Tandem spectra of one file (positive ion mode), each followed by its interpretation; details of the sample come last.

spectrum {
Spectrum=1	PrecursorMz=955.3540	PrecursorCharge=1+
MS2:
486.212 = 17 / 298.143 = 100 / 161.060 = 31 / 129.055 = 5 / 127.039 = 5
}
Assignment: C43H59N2O22+; most likely C43H55NO22 as [M+NH4]+. No structure assigned. Class: Organooxygen compounds. Another ion of the same compound would help confirm this. It comes off at 5.9 min.
Assigned peaks: 127.039 = C6H7O3+; 129.055 = C6H9O3+; 161.060 = C10H9O2+; 298.143 = C18H20NO3+; 486.212 = C26H32NO8+

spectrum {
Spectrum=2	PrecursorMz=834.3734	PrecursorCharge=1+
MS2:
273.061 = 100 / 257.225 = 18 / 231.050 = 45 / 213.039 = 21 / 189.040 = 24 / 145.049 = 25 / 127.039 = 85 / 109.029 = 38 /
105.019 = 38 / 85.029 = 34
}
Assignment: C38H60NO19+; most likely C38H56O19 as [M+NH4]+. No structure assigned. It comes off at 6.0 min.
Assigned peaks: 85.029 = C4H5O2+; 105.019 = C3H5O4+; 109.029 = C6H5O2+; 127.039 = C6H7O3+; 145.049 = C6H9O4+; 189.040 = C7H9O6+; 213.039 = C9H9O6+; 231.050 = C9H11O7+; 273.061 = C11H13O8+

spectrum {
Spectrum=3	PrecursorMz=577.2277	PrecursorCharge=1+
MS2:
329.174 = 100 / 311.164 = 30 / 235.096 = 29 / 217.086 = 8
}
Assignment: Ion formula probably C29H37O12+. It comes off at 5.8 min.
Assigned peaks: 217.086 = C13H13O3+; 235.096 = C13H15O4+; 311.164 = C20H23O3+; 329.174 = C20H25O4+

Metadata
Organism or sample type: Teucrium scorodonia
Mass spectrometer: Orbitrap Fusion
Study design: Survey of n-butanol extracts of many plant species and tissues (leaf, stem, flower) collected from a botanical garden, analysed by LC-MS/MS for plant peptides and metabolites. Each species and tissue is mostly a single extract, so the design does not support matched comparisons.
Setting: botanical garden, adult live plants
Material: stem
Title: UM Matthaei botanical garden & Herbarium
Keywords: Plant peptides
